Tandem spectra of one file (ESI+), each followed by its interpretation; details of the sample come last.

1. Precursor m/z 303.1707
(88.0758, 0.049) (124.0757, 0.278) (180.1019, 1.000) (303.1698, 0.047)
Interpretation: Ion formula probably C17H23N2O3+. Confidence 0.53. RT 4.8 min.
Peak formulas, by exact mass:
88.0758 = C4H10NO+
124.0757 = C7H10NO+
180.1019 = C10H14NO2+
303.1698 = C17H23N2O3+ (precursor)

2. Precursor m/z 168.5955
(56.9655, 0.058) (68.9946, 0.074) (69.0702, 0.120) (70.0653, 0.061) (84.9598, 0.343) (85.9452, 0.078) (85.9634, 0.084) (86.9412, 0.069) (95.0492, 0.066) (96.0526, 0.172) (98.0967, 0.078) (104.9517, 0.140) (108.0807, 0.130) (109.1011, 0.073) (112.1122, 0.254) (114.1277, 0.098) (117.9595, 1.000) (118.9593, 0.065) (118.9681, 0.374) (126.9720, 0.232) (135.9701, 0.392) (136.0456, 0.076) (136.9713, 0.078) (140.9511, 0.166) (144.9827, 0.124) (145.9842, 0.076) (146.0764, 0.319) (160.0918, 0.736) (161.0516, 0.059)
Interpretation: No confident match or formula. RT 4.8 min.

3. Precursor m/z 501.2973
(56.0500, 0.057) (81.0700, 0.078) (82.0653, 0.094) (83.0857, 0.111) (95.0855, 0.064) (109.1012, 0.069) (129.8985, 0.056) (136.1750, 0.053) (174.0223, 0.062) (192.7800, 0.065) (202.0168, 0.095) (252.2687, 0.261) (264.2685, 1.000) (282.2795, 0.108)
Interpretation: Ion formula probably C26H46O7P+. Another ion of the same compound would help confirm this. Some main peaks are unassigned, so the spectrum may be mixed. RT 4.9 min.

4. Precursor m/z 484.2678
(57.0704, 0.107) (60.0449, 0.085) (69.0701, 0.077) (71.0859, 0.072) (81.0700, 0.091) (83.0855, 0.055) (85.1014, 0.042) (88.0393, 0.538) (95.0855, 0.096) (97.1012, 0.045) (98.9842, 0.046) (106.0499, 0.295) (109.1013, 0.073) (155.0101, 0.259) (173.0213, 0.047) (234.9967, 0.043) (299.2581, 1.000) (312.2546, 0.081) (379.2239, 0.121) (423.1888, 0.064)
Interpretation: Tentatively the lipid LPS 15:0 (C21H42NO9P, [M+H]+). Confidence 0.60. RT 4.9 min.
Peak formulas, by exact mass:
57.0704 = C4H9+
60.0449 = C2H6NO+
69.0701 = C5H9+
71.0859 = C5H11+
81.0700 = C6H9+
83.0855 = C6H11+
85.1014 = C6H13+
88.0393 = C3H6NO2+
95.0855 = C7H11+
97.1012 = C7H13+
98.9842 = H4O4P+
106.0499 = C3H8NO3+
109.1013 = C8H13+
155.0101 = C3H8O5P+
173.0213 = C3H10O6P+
299.2581 = C18H35O3+
379.2239 = C18H36O6P+

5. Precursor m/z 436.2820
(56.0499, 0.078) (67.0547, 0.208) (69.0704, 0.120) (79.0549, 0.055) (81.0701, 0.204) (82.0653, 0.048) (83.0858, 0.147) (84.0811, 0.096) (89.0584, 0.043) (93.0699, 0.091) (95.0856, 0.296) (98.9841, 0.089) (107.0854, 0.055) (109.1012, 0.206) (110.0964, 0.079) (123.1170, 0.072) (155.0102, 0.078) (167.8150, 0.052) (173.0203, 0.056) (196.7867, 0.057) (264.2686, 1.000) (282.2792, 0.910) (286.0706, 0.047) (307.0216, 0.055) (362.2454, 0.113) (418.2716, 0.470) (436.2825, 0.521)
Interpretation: Likely the lipid LPE O-16:2 (C21H42NO6P, [M+H]+). Confidence 0.74. RT 5.0 min.
Peak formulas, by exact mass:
56.0499 = C3H6N+
67.0547 = C5H7+
69.0704 = C5H9+
79.0549 = C6H7+
81.0701 = C6H9+
82.0653 = C5H8N+
83.0858 = C6H11+
84.0811 = C5H10N+
93.0699 = C7H9+
95.0856 = C7H11+
98.9841 = H4O4P+
107.0854 = C8H11+
109.1012 = C8H13+
110.0964 = C7H12N+
123.1170 = C9H15+
155.0102 = C3H8O5P+
173.0203 = C3H10O6P+
264.2686 = C18H34N+
282.2792 = C18H36NO+
362.2454 = C18H37NO4P+ (loss of C3H6O2)
418.2716 = C21H41NO5P+ (loss of H2O)
436.2825 = C21H43NO6P+ (precursor)

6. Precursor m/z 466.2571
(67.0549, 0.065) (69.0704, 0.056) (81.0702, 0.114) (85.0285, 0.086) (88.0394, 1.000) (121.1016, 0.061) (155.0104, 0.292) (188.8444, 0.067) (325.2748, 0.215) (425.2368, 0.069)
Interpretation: Fragments with one fitting formula: 121.1016 C9H13+, 88.0394 C3H6NO2+, 85.0285 C4H5O2+, 81.0702 C6H9+, 69.0704 C5H9+. Candidate ion formulas, none certain: C21H41NO8P+ (80% of fragment height). RT 5.0 min.

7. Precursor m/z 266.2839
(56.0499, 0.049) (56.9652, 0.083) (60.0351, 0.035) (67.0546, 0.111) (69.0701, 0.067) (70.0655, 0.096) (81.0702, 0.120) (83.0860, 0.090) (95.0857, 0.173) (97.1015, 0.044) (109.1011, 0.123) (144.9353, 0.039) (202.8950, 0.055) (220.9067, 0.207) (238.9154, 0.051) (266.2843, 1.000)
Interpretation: C18H36N+; most likely C18H35N as [M+H]+. No structure assigned. Confidence 0.75. RT 5.0 min.
Peak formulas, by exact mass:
56.0499 = C3H6N+
67.0546 = C5H7+
69.0701 = C5H9+
70.0655 = C4H8N+
81.0702 = C6H9+
83.0860 = C6H11+
95.0857 = C7H11+
97.1015 = C7H13+
109.1011 = C8H13+
266.2843 = C18H36N+ (precursor)
Ranked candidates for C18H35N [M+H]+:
octadeca-9,12-dien-1-amine, CCCCCC=CCC=CCCCCCCCCN, p=0.28
none of these, p=0.72

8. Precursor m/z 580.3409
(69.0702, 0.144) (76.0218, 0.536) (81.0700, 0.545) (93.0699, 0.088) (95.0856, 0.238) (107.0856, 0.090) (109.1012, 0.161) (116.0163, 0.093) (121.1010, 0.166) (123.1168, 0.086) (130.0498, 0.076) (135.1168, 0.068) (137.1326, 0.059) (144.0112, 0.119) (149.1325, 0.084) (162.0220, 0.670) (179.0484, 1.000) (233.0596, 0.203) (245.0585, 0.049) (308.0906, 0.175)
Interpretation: Ion formula probably C30H50N3O6S+. Class: Carboxylic acids and derivatives. Confidence 0.89. RT 5.1 min.
Peak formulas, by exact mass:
69.0702 = C5H9+
76.0218 = C2H6NS+
81.0700 = C6H9+
93.0699 = C7H9+
95.0856 = C7H11+
107.0856 = C8H11+
109.1012 = C8H13+
116.0163 = C4H6NOS+
121.1010 = C9H13+
123.1168 = C9H15+
130.0498 = C5H8NO3+
135.1168 = C10H15+
137.1326 = C10H17+
144.0112 = C5H6NO2S+
149.1325 = C11H17+
162.0220 = C5H8NO3S+
245.0585 = C9H13N2O4S+
308.0906 = C10H18N3O6S+

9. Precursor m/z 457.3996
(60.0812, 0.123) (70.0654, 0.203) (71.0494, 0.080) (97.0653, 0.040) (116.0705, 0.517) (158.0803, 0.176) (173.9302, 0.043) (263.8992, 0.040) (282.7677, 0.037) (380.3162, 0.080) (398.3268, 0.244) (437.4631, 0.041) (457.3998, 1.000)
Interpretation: Neutral losses: C3H9N to 398.3268. Candidate ion formulas, none certain: C26H53N2O4+ (69% of fragment height). If right, neutral C26H52N2O4, [M+H]+. Assuming C26H53N2O4+: fragments: 398.3268 C23H44NO4+, 380.3162 C23H42NO3+, 158.0803 C7H12NO3+, 116.0705 C5H10NO2+, 97.0653 C6H9O+, 71.0494 C4H7O+, 70.0654 C4H8N+, 60.0812 C3H10N+. RT 5.1 min.

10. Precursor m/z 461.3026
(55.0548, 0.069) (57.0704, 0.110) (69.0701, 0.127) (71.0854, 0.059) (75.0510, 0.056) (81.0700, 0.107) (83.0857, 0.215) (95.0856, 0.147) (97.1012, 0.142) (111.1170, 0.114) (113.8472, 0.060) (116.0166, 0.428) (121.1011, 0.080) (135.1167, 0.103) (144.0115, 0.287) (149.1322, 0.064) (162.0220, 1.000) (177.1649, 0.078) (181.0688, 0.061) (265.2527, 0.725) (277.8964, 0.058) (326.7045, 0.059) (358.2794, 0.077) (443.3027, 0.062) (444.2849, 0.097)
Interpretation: Fragments with one fitting formula: 149.1322 C11H17+, 135.1167 C10H15+, 121.1011 C9H13+, 111.1170 C8H15+, 97.1012 C7H13+, 95.0856 C7H11+, 83.0857 C6H11+, 81.0700 C6H9+, 71.0854 C5H11+, 69.0701 C5H9+, 57.0704 C4H9+, 55.0548 C4H7+. RT 5.2 min.

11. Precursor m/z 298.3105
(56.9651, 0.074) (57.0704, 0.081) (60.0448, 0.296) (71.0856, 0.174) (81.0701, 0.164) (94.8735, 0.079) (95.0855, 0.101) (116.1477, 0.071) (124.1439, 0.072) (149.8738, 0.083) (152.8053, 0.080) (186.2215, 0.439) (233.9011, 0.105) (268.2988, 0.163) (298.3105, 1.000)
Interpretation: C19H40NO+; most likely C19H39NO as [M+H]+. No structure assigned. Confidence 0.73. RT 5.2 min.
Peak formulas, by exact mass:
57.0704 = C4H9+
60.0448 = C2H6NO+
71.0856 = C5H11+
81.0701 = C6H9+
95.0855 = C7H11+
186.2215 = C12H28N+
298.3105 = C19H40NO+ (precursor)

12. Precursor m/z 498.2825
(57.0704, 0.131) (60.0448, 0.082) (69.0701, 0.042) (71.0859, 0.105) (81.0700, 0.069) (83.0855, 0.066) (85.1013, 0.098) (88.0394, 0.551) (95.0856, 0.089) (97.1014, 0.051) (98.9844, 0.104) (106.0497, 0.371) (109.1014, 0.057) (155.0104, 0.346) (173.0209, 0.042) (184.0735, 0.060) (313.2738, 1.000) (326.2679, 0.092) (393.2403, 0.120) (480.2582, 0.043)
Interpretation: Tentatively the lipid LPS 16:0 (C22H44NO9P, [M+H]+). Confidence 0.61. RT 5.3 min.
Peak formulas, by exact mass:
57.0704 = C4H9+
60.0448 = C2H6NO+
69.0701 = C5H9+
71.0859 = C5H11+
81.0700 = C6H9+
83.0855 = C6H11+
85.1013 = C6H13+
88.0394 = C3H6NO2+
95.0856 = C7H11+
97.1014 = C7H13+
98.9844 = H4O4P+
106.0497 = C3H8NO3+
109.1014 = C8H13+
155.0104 = C3H8O5P+
173.0209 = C3H10O6P+
184.0735 = C5H15NO4P+
313.2738 = C19H37O3+
326.2679 = C19H36NO3+
393.2403 = C19H38O6P+

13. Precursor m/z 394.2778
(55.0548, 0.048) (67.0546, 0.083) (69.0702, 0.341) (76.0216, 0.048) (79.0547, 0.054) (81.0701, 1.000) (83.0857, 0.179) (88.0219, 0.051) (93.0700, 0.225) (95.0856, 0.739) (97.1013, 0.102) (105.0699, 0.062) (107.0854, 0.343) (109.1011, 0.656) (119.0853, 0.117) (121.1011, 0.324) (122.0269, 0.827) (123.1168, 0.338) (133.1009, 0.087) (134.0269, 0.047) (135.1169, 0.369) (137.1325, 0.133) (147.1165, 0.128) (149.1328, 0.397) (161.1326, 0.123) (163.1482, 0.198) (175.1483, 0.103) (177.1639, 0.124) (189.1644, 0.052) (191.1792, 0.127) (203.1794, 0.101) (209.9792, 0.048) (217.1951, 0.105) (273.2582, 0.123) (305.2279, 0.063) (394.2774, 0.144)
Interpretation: [M+H]+ of C23H39NO2S; best candidate, uncertain: S-geranylgeranyl-cysteine, CC(C)=CCCC(C)=CCCC(C)=CCCC(C)=CCSCC(N)C(=O)O. Class: Prenol lipids. Confidence 0.59. RT 5.3 min.
Peak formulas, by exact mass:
55.0548 = C4H7+
67.0546 = C5H7+
69.0702 = C5H9+
76.0216 = C2H6NS+
79.0547 = C6H7+
81.0701 = C6H9+
83.0857 = C6H11+
88.0219 = C3H6NS+
93.0700 = C7H9+
95.0856 = C7H11+
97.1013 = C7H13+
105.0699 = C8H9+
107.0854 = C8H11+
109.1011 = C8H13+
119.0853 = C9H11+
121.1011 = C9H13+
122.0269 = C3H8NO2S+
123.1168 = C9H15+
133.1009 = C10H13+
134.0269 = C4H8NO2S+
135.1169 = C10H15+
137.1325 = C10H17+
147.1165 = C11H15+
149.1328 = C11H17+
161.1326 = C12H17+
163.1482 = C12H19+
175.1483 = C13H19+
177.1639 = C13H21+
189.1644 = C14H21+
191.1792 = C14H23+
203.1794 = C15H23+
217.1951 = C16H25+
273.2582 = C20H33+
394.2774 = C23H40NO2S+ (precursor)
Ranked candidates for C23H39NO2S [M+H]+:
S-geranylgeranyl-cysteine, CC(C)=CCCC(C)=CCCC(C)=CCCC(C)=CCSCC(N)C(=O)O, p=0.59
CC(C)=CCCC(C)=CCC(C=C(C)CCC=C(C)C)SCC(N)C(=O)O, p=0.06
CC(C)=CCCC(C)=CCCC(C)=CCCC(C)=CCNC(CS)C(=O)O, p=0.05
CC(C)=CCCC(C)=CCCC(C)=CCCC(C)=CCOC(=O)C(N)CS, p=0.03
none of these, p=0.27

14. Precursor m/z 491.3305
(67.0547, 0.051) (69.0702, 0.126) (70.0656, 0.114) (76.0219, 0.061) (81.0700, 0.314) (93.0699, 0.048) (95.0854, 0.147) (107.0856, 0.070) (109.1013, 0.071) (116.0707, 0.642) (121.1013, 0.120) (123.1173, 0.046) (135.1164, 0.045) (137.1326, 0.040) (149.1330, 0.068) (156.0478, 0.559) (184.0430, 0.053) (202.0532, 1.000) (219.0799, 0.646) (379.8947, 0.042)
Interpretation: Fragments with one fitting formula: 149.1330 C11H17+, 121.1013 C9H13+, 116.0707 C5H10NO2+, 109.1013 C8H13+, 107.0856 C8H11+, 95.0854 C7H11+, 81.0700 C6H9+, 70.0656 C4H8N+, 69.0702 C5H9+, 67.0547 C5H7+. Candidate ion formulas, none certain: C28H47N2O3S+ (97% of fragment height). RT 5.3 min.

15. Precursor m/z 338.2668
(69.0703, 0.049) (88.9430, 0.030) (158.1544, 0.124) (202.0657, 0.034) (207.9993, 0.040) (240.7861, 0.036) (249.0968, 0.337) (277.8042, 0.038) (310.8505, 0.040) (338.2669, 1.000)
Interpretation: The ion is C18H37NNaO3+. Another ion of the same compound would help confirm this. RT 5.3 min.

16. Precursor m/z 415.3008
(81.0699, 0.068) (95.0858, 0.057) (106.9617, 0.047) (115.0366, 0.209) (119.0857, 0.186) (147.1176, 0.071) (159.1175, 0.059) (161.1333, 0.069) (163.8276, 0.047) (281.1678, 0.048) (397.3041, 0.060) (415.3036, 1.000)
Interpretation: Fragments with one fitting formula: 119.0857 C9H11+, 95.0858 C7H11+, 81.0699 C6H9+. RT 5.3 min.

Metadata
Source: Homo sapiens
MS platform: Q Exactive
Study design: Pilot metabolomics of people with rheumatoid arthritis on a diet intervention. Feces, blood plasma and blood serum were sampled before (day -14), at start (day 0) and after (day +14) the diet.
Time: day 0 of diet
Clinical group: rheumatoid arthritis
Treatment: Rox diet
Material: feces
Data set: Pilot Data - Human Rheumatoid arthritis
Repository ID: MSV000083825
